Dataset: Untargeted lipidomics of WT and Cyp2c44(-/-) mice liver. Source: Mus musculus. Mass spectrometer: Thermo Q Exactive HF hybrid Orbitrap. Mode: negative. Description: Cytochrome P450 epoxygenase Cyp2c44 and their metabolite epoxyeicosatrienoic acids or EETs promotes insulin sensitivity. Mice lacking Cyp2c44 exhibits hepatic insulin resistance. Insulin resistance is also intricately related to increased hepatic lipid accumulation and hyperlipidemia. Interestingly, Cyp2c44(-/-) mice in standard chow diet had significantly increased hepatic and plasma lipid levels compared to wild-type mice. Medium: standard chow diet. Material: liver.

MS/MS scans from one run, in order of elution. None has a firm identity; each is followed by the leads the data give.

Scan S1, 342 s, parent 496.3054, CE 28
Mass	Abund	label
496.3046	35	precursor
300.9694	4
300.2627	7
299.2601	100	C18H35O3-
271.2542	5
270.2515	3
269.2480	5	C17H33O2-
253.2543	21	C17H33O-
213.7761	4
196.0380	12	C5H11NO5P-
112.9860	3
78.9586	6	O3P-
61.9881	5
59.0140	4	C2H3O2-
Result: A weak lead: LPE 18:0;O, C23H48NO8P, [M-H]-.

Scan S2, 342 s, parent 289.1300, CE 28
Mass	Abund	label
289.1290	100	precursor
232.2906	8
188.9329	8
185.0818	22	C9H13O4-
113.0604	13	C6H9O2-
112.9860	15
101.0251	11	C4H5O3-
99.0455	11	C5H7O2-
97.0661	30	C6H9O-
97.0296	10	C5H5O2-
88.9023	9
87.0454	10	C4H7O2-
87.0088	60	C3H3O3-
73.0287	11	C3H5O2-
71.0175	7
71.0132	14	C3H3O2-
59.9851	10
59.0141	45	C2H3O2-
58.0062	22
57.0347	23	C3H5O-
51.9992	9
Result: Best ion formula, uncertain: C13H21O7-.

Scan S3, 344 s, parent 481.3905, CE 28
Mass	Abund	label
481.3932	100	precursor
464.3864	2
463.3815	17	C29H51O4- loss of H2O
449.1096	6
445.3703	2
437.4066	4
437.3575	2
423.3505	2
422.3767	2
421.3727	20
420.3998	6
419.3912	57	C28H51O2- loss of CH2O3
381.3411	2
367.3242	2
339.2932	2
284.2632	2
282.2528	2
256.2381	5
255.2332	14	C16H31O2-
164.8954	5
127.0406	2
113.0621	2
99.0455	2
97.0667	3	C6H9O-
96.9604	7
87.0091	3	C3H3O3-
73.0290	4	C3H5O2-
61.9883	6
59.0141	11	C2H3O2-
57.0349	5	C3H5O-
Result: Best ion formula, uncertain: C29H53O5-.

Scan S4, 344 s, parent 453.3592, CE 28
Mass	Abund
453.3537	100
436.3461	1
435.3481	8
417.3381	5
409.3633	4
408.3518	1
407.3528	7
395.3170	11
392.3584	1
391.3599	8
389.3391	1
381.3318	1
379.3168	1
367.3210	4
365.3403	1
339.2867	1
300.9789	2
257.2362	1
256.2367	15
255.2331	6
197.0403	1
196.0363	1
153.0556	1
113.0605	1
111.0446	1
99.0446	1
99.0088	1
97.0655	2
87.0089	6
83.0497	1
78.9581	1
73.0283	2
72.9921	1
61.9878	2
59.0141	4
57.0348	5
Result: Precursor loses H2O to 435.3481, 2 H2O to 417.3381, CH2O2 to 407.3528. By mass alone: 99.0088 C4H3O3-, 87.0089 C3H3O3-, 59.0141 C2H3O2-, 57.0348 C3H5O-.

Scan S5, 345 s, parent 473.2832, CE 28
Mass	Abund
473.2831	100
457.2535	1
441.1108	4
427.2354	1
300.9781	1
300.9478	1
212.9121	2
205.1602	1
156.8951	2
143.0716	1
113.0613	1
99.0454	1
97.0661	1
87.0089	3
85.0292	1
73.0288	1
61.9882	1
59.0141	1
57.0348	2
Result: Best ion formula, uncertain: C28H42O4P-. The call may need more than this one scan.

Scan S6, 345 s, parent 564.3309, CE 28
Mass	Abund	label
564.3307	61	precursor
452.2791	16	C21H43NO7P-
256.2358	4
255.2334	68	C16H31O2-
196.0387	7	C5H11NO5P-
140.0121	5	C2H7NO4P-
129.0561	100	C6H9O3-
111.0456	9	C6H7O2-
101.0246	5	C4H5O3-
85.0658	5	C5H9O-
83.0501	4	C5H7O-
78.9587	4
Result: A weak lead: LPE 20:2, C25H48NO7P, [M+CH3COO]-. Another ion of the same compound would help confirm this.

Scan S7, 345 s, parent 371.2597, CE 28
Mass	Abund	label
371.2615	57	precursor
353.3061	8
337.2732	4
311.2588	5
300.9792	5
213.1976	7
143.0718	6	C7H11O3-
129.0571	3
127.0768	3
127.0412	5	C6H7O3-
125.0614	4	C7H9O2-
116.9289	16
113.0611	4	C6H9O2-
112.9860	5
100.9340	4
99.9259	4
99.0456	6	C5H7O2-
97.0662	6	C6H9O-
87.0089	24	C3H3O3-
83.0498	5	C5H7O-
73.0290	7	C3H5O2-
71.0131	4
59.0141	100	C2H3O2-
57.0349	10	C3H5O-
Result: Best ion formula, uncertain: C24H35O3-. The spectrum may be mixed.

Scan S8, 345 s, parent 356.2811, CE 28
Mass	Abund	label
356.2825	100	precursor
313.2598	4
312.2554	71	C18H34NO3- loss of C2H4O
294.2827	4
294.2450	38	C18H32NO2- loss of C2H6O2
268.2650	12	C17H34NO- loss of C3H4O3
266.2495	9	C17H32NO- loss of C3H6O3
118.0512	3
87.0089	6	C3H3O3-
74.0241	88	C2H4NO2-
59.0141	4	C2H3O2-
Result: [M-H]- of C20H39NO4; probably Thr-C16:0, CCCCCCCCCCCCCCCC(=O)NC(C(=O)O)C(C)O or a near isomer.
Ranked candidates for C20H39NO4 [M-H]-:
- Thr-C16:0, CCCCCCCCCCCCCCCC(=O)NC(C(=O)O)C(C)O 82%
- none of these 18%

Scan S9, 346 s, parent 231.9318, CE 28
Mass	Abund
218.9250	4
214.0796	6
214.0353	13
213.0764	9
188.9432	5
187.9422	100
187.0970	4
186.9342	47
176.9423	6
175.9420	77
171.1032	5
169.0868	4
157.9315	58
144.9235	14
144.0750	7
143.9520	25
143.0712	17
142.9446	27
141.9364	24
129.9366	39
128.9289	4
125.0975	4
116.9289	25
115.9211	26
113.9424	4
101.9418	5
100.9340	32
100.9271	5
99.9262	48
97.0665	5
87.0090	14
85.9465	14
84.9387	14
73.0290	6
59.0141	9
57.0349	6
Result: Likely inorganic or metal-containing ion.

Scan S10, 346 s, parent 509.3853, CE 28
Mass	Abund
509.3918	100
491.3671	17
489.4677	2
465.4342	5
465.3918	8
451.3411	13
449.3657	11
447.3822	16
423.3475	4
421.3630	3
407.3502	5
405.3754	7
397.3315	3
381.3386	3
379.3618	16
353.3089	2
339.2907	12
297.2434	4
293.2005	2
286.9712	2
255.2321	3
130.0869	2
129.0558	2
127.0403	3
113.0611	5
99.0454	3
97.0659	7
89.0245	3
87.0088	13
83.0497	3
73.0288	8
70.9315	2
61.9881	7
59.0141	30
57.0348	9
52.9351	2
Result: By mass alone: 129.0558 C6H9O3-, 127.0403 C6H7O3-, 113.0611 C6H9O2-, 99.0454 C5H7O2-, 97.0659 C6H9O-, 89.0245 C3H5O3-, 87.0088 C3H3O3-, 59.0141 C2H3O2-, 57.0348 C3H5O-.

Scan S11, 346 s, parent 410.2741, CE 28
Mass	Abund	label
410.2758	100	precursor
392.3266	3
366.3478	3
365.3424	1
363.2754	2
362.2711	14	C22H36NO3- loss of CH4S
332.2614	2	C21H34NO2- loss of C2H6OS
318.2811	10	C21H36NO- loss of C2H4O2S
304.2655	13	C20H34NO-
261.2232	1
255.2341	3	C16H31O2-
148.0441	40	C5H10NO2S-
61.9883	2
59.0142	2	C2H3O2-
Result: A weak lead: FA 18:2 amide of methionine, C23H41NO3S, [M-H]-.

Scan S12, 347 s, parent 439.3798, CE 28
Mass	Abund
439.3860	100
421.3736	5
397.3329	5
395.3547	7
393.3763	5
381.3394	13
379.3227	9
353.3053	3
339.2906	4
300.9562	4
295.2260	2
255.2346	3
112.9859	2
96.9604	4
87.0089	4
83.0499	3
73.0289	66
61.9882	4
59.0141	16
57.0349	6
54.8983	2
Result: By mass alone: 87.0089 C3H3O3-, 59.0141 C2H3O2-, 57.0349 C3H5O-.

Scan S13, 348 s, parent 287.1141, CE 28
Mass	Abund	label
287.1133	100	precursor
269.1386	6
227.1655	8
199.0978	8	C10H15O4- loss of C3H4O3
167.0707	8	C9H11O3-
145.0503	7	C6H9O4-
143.0716	6	C7H11O3-
139.0764	6	C8H11O2-
129.0555	7	C6H9O3-
127.0401	9	C6H7O3-
113.0607	9	C6H9O2-
101.0246	13	C4H5O3-
99.0454	15	C5H7O2-
97.0661	8	C6H9O-
87.0448	8	C4H7O2-
87.0088	40	C3H3O3-
85.0294	7	C4H5O2-
73.0288	10	C3H5O2-
71.0130	9	C3H3O2-
68.8955	7
68.0131	6
59.0140	46	C2H3O2-
57.0347	20	C3H5O-
Result: Best ion formula, uncertain: C13H19O7-.

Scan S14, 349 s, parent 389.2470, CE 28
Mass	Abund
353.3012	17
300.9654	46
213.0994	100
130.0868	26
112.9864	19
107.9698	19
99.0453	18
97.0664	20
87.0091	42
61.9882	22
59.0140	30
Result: By mass alone: 99.0453 C5H7O2-, 97.0664 C6H9O-, 87.0091 C3H3O3-, 59.0140 C2H3O2-.

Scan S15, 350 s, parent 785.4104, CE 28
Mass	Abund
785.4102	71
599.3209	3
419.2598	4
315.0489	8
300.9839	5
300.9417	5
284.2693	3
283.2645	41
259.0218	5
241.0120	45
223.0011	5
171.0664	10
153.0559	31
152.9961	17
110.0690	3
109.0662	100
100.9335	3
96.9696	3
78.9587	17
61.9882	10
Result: By mass alone: 153.0559 C8H9O3-, 109.0662 C7H9O-.
